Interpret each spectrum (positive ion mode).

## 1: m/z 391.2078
144.0961 [5]  145.0647 [6](C10H9O+)  150.0905 [9]  152.0716 [9](C8H10NO2+)  152.1077 [5](C9H14NO+)  164.1079 [29](C10H14NO+)  188.0657 [5]  194.1179 [10](C11H16NO2+ loss of C6H15NO6)  196.1337 [11](C11H18NO2+ loss of C6H13NO6)  200.0844 [6]  210.1112 [6]  212.1300 [22](C11H18NO3+ loss of C6H13NO5)  214.0708 [6]  229.1525 [10]  230.1033 [9](C10H16NO5+ loss of C7H15NO3)  230.1391 [100](C11H20NO4+ loss of C6H11NO4)  231.1403 [20]  242.1024 [11](C11H16NO5+ loss of C6H15NO3)  260.0794 [6]  263.1074 [7]  307.1657 [31](C16H23N2O4+ loss of CH8O4)  309.1822 [25](C16H25N2O4+ loss of CH6O4)  310.1874 [9]  337.1736 [7]  355.1800 [19]  357.2015 [15]  373.1967 [7]  389.1819 [6]
What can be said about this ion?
Tentative composition C17H31N2O8+. Retention 87 s.

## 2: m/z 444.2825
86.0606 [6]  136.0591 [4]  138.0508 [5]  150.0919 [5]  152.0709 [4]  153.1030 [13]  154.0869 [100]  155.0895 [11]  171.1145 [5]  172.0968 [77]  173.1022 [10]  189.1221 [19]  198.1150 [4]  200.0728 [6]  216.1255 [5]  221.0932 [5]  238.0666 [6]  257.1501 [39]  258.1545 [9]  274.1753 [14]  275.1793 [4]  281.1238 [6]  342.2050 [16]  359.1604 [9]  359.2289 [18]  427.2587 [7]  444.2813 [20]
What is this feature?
Small ions: 154.0869 C8H12NO2+, 153.1030 C8H13N2O+, 150.0919 C9H12NO+, 86.0606 C4H8NO+. Retention 56 s.

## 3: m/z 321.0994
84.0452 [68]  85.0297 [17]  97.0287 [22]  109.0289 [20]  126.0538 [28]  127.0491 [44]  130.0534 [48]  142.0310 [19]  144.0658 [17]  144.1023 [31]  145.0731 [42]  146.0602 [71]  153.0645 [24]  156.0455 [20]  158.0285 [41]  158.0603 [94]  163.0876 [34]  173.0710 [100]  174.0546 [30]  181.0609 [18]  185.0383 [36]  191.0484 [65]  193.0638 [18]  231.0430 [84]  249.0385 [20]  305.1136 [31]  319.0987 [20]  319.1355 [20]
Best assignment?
Small ions: 109.0289 C6H5O2+, 97.0287 C5H5O2+, 84.0452 C4H6NO+. Commonly read as 84.0452 (glutamate or glutamine fragment), though other structures fit. Retention 28 s.

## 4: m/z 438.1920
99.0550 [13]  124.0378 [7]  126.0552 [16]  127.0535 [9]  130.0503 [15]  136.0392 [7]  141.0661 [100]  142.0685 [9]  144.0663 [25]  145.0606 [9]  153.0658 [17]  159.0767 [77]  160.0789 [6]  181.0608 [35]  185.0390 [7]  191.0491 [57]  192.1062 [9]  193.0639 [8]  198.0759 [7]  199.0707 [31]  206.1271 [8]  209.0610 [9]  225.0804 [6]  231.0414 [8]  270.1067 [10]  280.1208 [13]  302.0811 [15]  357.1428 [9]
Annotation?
Small ions: 159.0767 C6H11N2O3+, 144.0663 C6H10NO3+, 141.0661 C6H9N2O2+, 130.0503 C5H8NO3+, 126.0552 C6H8NO2+. Retention 52 s.

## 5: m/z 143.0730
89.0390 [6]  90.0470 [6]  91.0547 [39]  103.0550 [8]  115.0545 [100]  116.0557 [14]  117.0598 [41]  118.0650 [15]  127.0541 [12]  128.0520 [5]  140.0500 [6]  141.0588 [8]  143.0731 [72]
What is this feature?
Small ions: 127.0541 C10H7+, 115.0545 C9H7+, 103.0550 C8H7+, 91.0547 C7H7+, 89.0390 C7H5+. Commonly read as 91.0547 (benzyl or tropylium), though other structures fit. Retention 65 s.

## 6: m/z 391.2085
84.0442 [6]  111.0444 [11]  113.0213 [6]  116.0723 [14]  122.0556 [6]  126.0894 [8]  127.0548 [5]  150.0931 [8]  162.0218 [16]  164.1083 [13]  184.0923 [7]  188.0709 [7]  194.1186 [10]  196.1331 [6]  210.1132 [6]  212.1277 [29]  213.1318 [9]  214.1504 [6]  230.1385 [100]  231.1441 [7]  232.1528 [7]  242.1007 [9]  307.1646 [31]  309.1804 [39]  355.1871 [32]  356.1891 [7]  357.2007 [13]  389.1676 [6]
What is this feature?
Ion C17H31N2O8+, likely [M+H]+ of C17H30N2O8; structure open. Retention 86 s.

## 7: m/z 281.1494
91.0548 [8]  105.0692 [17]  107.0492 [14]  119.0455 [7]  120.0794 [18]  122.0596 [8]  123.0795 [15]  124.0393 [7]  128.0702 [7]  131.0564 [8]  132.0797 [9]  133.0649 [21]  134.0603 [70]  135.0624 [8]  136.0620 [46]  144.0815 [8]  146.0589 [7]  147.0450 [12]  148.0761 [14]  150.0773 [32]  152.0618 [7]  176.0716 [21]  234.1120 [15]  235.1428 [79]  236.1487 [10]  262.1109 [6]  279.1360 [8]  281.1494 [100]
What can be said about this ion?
Small ions: 144.0815 C10H10N+, 91.0548 C7H7+. Retention 40 s.

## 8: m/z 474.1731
132.0450 [11](C8H6NO+)  146.0576 [6]  188.0718 [25](C11H10NO2+)  205.0980 [6](C11H13N2O2+)  242.0941 [4](C13H12N3O2+)  259.1180 [12](C12H19O6+)  284.1152 [13]  302.1254 [9]  327.1198 [57](C14H19N2O7+ loss of C6H5N5)  328.1275 [10](C12H18N5O6+ loss of C8H6N2O)  345.1307 [100](C15H17N6O4+ loss of C5H7NO3)  346.1349 [26]  347.1399 [4]
Identity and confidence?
Likely Folinic acid, Nc1nc(=O)c2c([nH]1)NCC(CNc1ccc(C(=O)NC(CCC(=O)O)C(=O)O)cc1)N2C=O (C20H23N7O7, [M+H]+). Class: Carboxylic acids and derivatives. Retention 72 s.
Possible structures for C20H23N7O7 [M+H]+ (probability): Folinic acid, Nc1nc(=O)c2c([nH]1)NCC(CNc1ccc(C(=O)NC(CCC(=O)O)C(=O)O)cc1)N2C=O, p=73%; CN1C(=O)c2nc(N)nc(=O)n2CC1CNc1ccc(C(=O)NC(CCC(=O)O)C(=O)O)cc1, p=5%; 10-Formyltetrahydrofolate, Nc1nc2c(c(=O)[nH]1)NC(CN(C=O)c1ccc(C(=O)NC(CCC(=O)O)C(=O)O)cc1)CN2, p=3%; other, p=19%

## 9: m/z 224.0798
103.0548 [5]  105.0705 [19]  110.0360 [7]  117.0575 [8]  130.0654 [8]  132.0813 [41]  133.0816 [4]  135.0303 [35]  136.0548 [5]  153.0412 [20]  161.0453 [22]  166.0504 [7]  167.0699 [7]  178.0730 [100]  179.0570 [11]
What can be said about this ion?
Small ions: 132.0813 C9H10N+, 130.0654 C9H8N+, 105.0705 C8H9+. Retention 30 s.

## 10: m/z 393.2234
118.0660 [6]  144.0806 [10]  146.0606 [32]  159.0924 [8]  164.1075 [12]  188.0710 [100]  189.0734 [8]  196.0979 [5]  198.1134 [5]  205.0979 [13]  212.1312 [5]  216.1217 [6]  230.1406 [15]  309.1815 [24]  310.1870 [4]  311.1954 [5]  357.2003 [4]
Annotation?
Small ions: 164.1075 C10H14NO+, 159.0924 C10H11N2+, 118.0660 C8H8N+. Retention 68 s.

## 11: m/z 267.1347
80.0489 [7](C5H6N+ loss of C8H13NO4)  82.0666 [6]  96.0820 [5](C6H10N+ loss of C7H9NO4)  108.0807 [12](C7H10N+ loss of C6H9NO4)  109.0852 [4]  110.0974 [5](C7H12N+ loss of C6H7NO4)  122.0709 [25]  123.0775 [6](C3H11N2O3+ loss of C10H8O)  126.0898 [4]  128.0704 [8](C6H10NO2+ loss of C7H9NO2)  131.0011 [5]  132.0771 [4]  133.0784 [4]  134.0955 [6]  136.0753 [4](C8H10NO+ loss of C5H9NO3)  136.1122 [4](C9H14N+ loss of C4H5NO4)  144.0490 [11]  146.0974 [8](C10H12N+ loss of C3H7NO4)  148.0393 [6](C8H6NO2+ loss of C5H13NO2)  152.0699 [9]  154.0873 [30](C8H12NO2+ loss of C5H7NO2)  160.0597 [7]  161.1082 [6](C10H13N2+ loss of C3H6O4)  163.0395 [7](C9H7O3+ loss of C4H12N2O)  221.1298 [5](C12H17N2O2+ loss of CH2O2)  222.1130 [5](C12H16NO3+ loss of CH3NO)  265.1178 [6]  267.1348 [100](precursor)
Best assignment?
Tentative composition C13H19N2O4+. This spectrum alone may not be enough to confirm it. Retention 53 s.
Possible structures for C13H18N2O4 [M+H]+ (probability): COC(=O)c1cc(NC(CC(C)C)C(=O)O)ccn1, p=12%; COC(=O)c1ccc(NC(CC(C)C)C(=O)O)cn1 (in silico), p=11%; other, p=77%

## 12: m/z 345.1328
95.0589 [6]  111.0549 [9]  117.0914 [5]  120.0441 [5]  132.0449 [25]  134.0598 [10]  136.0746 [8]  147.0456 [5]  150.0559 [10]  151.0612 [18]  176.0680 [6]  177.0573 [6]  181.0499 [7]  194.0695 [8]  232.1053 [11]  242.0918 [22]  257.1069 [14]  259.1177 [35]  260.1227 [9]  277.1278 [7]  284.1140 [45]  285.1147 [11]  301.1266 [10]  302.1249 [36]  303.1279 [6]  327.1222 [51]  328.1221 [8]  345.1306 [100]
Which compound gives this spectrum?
Losses from the precursor: H2O to 327.1222. Small ions: 117.0914 C6H13O2+. Retention 77 s.

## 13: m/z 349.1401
111.0470 [15]  118.0666 [29]  130.0650 [60](C9H8N+)  132.0821 [15](C9H10N+)  136.0680 [10]  144.0802 [33]  146.0610 [100](C9H8NO+)  156.0780 [43]  159.0877 [11]  168.0815 [18](C12H10N+ loss of C5H11NO6)  169.0770 [10](C11H9N2+ loss of C6H12O6)  170.0593 [32]  170.0841 [10](C11H10N2+•)  171.0642 [28]  183.0926 [31](C12H11N2+ loss of C5H10O6)  184.0748 [11]  186.0890 [13]  188.0709 [72](C11H10NO2+ loss of C6H11NO4)  202.0856 [12]  221.1292 [12](C12H17N2O2+ loss of C5H4O4)  225.1037 [15](C14H13N2O+ loss of C3H8O5)  229.0970 [31]  258.1096 [12]  267.1305 [18]  276.1217 [15]  331.1299 [12](C17H19N2O5+ loss of H2O)  347.1661 [12]  349.1399 [11](precursor)
What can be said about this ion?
Ion C17H21N2O6+, likely [M+H]+ of C17H20N2O6; structure open. Retention 58 s.

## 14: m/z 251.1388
84.0819 [9](C5H10N+ loss of C8H9NO3)  89.0385 [12](C7H5+ loss of C6H14N2O3)  105.0345 [13](C7H5O+ loss of C6H14N2O2)  112.0407 [9](C5H6NO2+ loss of C8H13NO)  117.0338 [16](C8H5O+ loss of C5H14N2O2)  120.0810 [18](C8H10N+ loss of C5H9NO3)  132.0818 [6](C9H10N+ loss of C4H9NO3)  133.0289 [7](C8H5O2+ loss of C5H14N2O)  135.0451 [26](C8H7O2+ loss of C5H12N2O)  136.0481 [10]  136.0744 [9]  140.0328 [9]  145.0291 [34]  145.0775 [7](C9H9N2+ loss of C4H10O3)  146.0974 [10](C10H12N+ loss of C3H7NO3)  148.1136 [6](C10H14N+ loss of C3H5NO3)  162.0769 [19]  163.0393 [100](C9H7O3+ loss of C4H12N2)  164.0435 [10]  186.0889 [6]  188.0569 [6]  188.0862 [6]  189.0597 [6]  190.0836 [6]  192.0542 [6]  206.0749 [9]  234.1017 [11]  249.1239 [9]
What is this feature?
Tentative composition C13H19N2O3+. Retention 58 s.
Possible structures for C13H18N2O3 [M+H]+ (probability): Caffeoyl putrescin, NCCCCNC(=O)C=Cc1ccc(O)c(O)c1, p=45%; other, p=55%

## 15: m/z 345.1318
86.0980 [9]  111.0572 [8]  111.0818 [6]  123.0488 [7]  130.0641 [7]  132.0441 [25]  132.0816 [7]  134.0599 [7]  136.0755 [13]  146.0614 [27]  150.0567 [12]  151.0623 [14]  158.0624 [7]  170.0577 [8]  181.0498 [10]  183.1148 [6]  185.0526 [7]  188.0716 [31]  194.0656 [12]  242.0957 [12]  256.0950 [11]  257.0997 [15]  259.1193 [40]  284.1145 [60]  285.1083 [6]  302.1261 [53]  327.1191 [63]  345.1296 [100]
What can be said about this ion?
Losses from the precursor: HNCO to 302.1261. Small ions: 151.0623 C6H7N4O+, 132.0816 C9H10N+. Retention 69 s.

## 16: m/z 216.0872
70.0659 [63](C4H8N+ pyrrolinium (proline/pyrrolidine immonium))  95.0608 [10]  101.0239 [24](C4H5O3+ (piece *C(=O)CCC(=O)O))  107.0509 [7]  114.0555 [25](C5H8NO2+ (piece *N1CCCC1C(=O)O))  114.0933 [6]  116.0719 [26](C5H10NO2+ (piece *N1CCCC1C(=O)O))  120.0488 [6]  122.0583 [7]  124.0760 [44](C7H10NO+ loss of C2H4O4)  127.0407 [6]  138.0547 [7](C7H8NO2+ loss of C2H6O3)  140.0697 [17]  142.0886 [6]  145.0744 [6]  152.0705 [28](C8H10NO2+ loss of CH2O2 + H2O)  156.1043 [8]  159.0727 [6]  160.0615 [8](C6H10NO4+ loss of C3H4O)  168.0658 [7](C8H10NO3+ loss of CH4O2)  170.0807 [39]  171.0818 [6]  172.0682 [8]  185.0837 [8]  190.0500 [9]  198.0766 [100](C9H12NO4+ loss of H2O)  199.0807 [10]  200.0927 [10]
Identity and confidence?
Likely Succinyl-L-proline, O=C(O)CCC(=O)N1CCCC1C(=O)O (C9H13NO5, [M+H]+). Class: Carboxylic acids and derivatives. Retention 47 s.
Possible structures for C9H13NO5 [M+H]+ (probability): Succinyl-L-proline, O=C(O)CCC(=O)N1CCCC1C(=O)O, p=73%; other, p=27%

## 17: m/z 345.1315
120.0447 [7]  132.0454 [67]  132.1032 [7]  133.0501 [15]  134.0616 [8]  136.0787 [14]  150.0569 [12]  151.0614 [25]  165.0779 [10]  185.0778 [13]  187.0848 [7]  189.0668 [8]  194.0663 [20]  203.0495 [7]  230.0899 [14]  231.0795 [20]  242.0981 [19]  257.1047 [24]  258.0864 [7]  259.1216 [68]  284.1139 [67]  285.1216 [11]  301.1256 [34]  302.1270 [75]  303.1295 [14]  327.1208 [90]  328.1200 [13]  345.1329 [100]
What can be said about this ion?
Losses from the precursor: H2O to 327.1208, HNCO to 302.1270. Retention 79 s.

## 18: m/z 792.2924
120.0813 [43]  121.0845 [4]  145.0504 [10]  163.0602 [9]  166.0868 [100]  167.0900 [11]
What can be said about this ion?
Small ions: 145.0504 C6H9O4+, 120.0813 C8H10N+. Commonly read as 120.0813 (phenylalanine immonium), though other structures fit. Retention 32 s.

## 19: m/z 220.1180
67.0564 [7]  70.0289 [18](C3H4NO+ loss of C6H14O4)  72.0442 [8](C3H6NO+ loss of C6H12O4)  85.0648 [19](C5H9O+ loss of C4H9NO4)  86.0974 [8](C5H12N+ loss of C4H6O5)  90.0561 [48](C3H8NO2+ loss of C6H10O3)  95.0501 [34](C6H7O+ loss of C3H11NO4)  96.0828 [12]  97.0293 [16](C5H5O2+ loss of C4H13NO3)  98.0237 [63](C4H4NO2+ loss of C5H14O3)  112.0763 [5](C6H10NO+ loss of C3H8O4)  113.0602 [9](C6H9O2+ loss of C3H9NO3)  124.0759 [100](C7H10NO+ loss of C2H8O4)  125.0774 [7]  130.0659 [42](C9H8N+ loss of H10O5)  131.0682 [6]  132.0445 [55](C8H6NO+ loss of CH12O4)  133.0508 [7]  136.0621 [20]  142.0866 [32](C7H12NO2+ loss of C2H6O3)  157.0759 [19]  158.0602 [41]  159.0607 [7]  160.0978 [13](C7H14NO3+ (piece *CNC(=O)C(O)C(C)(C)CO))  166.0869 [8](C9H12NO2+ loss of 3 H2O)  175.0856 [5]  184.0974 [21](C9H14NO3+ loss of 2 H2O)  202.1085 [31](C9H16NO4+ loss of H2O)
Identity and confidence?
Likely pantothenic acid, CC(C)(CO)C(O)C(=O)NCCC(=O)O (C9H17NO5, [M+H]+). Class: Organooxygen compounds. Retention 39 s.
Possible structures for C9H17NO5 [M+H]+ (probability): pantothenic acid, CC(C)(CO)C(O)C(=O)NCCC(=O)O, p=81%; 3-[(3,5-dihydroxy-3-methylpentanoyl)amino]propanoic acid, CC(O)(CCO)CC(=O)NCCC(=O)O, p=3%; other, p=16%

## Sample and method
Study organism: Rhinoceros
MS platform: maXis
Preparation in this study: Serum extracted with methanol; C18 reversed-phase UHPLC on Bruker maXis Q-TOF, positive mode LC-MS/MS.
Study design: Serum metabolomes of three rhinoceros species (black, greater one-horned, southern white) were profiled by untargeted LC-MS/MS. Serum was analysed undigested and after in vitro digestion, with blanks, pools and standards as controls.
Dataset: SD Zoo - Rhino serum - 2020
Tags: Rhino, serum metabolome
Repository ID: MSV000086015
